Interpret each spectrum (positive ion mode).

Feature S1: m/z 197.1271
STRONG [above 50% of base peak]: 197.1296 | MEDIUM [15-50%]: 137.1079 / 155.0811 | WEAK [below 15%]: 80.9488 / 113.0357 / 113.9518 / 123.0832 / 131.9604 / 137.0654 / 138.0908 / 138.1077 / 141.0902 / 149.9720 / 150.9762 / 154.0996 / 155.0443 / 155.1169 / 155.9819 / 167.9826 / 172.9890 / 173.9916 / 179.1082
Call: Tentative composition C10H17N2O2+. This spectrum alone may not be enough to confirm it. Retention 12.0 min.
Assigned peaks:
  113.0357: C4H5N2O2+ loss of C6H12
  137.1079: C8H13N2+ loss of C2H4O2
  138.0908: C8H12NO+ loss of C2H5NO
  141.0902: C8H13O2+ loss of C2H4N2
  155.0811: C7H11N2O2+ loss of C3H6
  197.1296: C10H17N2O2+ precursor

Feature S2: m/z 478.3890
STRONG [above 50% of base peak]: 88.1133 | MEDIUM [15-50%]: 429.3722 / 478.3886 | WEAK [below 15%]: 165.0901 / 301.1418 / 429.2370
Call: Tentative composition C29H52NO4+. Retention 11.3 min.

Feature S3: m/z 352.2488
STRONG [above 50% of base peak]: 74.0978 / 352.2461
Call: Tentative composition C20H34NO4+. This scan alone may not settle the call. Retention 11.3 min.

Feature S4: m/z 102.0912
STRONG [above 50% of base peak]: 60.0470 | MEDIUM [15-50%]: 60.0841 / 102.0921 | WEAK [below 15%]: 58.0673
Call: Tentative composition C5H12NO+. Some main peaks are unassigned, so the spectrum may be mixed. Retention 13.6 min.

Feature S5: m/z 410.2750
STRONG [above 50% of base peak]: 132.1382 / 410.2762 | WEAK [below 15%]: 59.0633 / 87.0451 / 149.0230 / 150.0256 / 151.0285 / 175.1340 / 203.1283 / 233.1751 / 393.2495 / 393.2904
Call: Low-mass fragments fit 132.1382 C7H18NO+. Retention 12.3 min.

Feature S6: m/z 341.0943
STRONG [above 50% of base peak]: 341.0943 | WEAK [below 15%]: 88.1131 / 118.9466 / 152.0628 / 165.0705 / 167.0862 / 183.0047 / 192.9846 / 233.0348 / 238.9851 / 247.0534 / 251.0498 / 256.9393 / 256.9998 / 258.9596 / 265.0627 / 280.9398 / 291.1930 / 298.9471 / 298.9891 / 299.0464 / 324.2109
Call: Tentative composition C19H18O4P+. Retention 11.5 min.
Ranked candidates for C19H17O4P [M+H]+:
  (4-methylphenyl) diphenyl phosphate, Cc1ccc(OP(=O)(Oc2ccccc2)Oc2ccccc2)cc1: 0.39
  not listed: 0.61
Assigned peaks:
  152.0628: C12H8+•
  165.0705: C13H9+
  167.0862: C13H11+
  247.0534: C13H12O3P+ loss of C6H6O
  265.0627: C13H14O4P+ loss of C6H4
  299.0464: C16H12O4P+ loss of C3H6
  341.0943: C19H18O4P+ precursor

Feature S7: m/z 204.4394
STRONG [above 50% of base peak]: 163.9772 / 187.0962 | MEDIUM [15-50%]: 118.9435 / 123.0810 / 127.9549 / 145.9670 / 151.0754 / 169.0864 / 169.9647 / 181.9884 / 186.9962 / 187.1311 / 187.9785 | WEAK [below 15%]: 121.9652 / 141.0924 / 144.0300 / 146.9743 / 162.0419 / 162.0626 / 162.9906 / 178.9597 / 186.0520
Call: Not annotated. Retention 11.5 min.

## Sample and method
Sample origin: Mus musculus
This injection: time: 1 year old; material: retinal tissue; genotype: wild type
Dataset: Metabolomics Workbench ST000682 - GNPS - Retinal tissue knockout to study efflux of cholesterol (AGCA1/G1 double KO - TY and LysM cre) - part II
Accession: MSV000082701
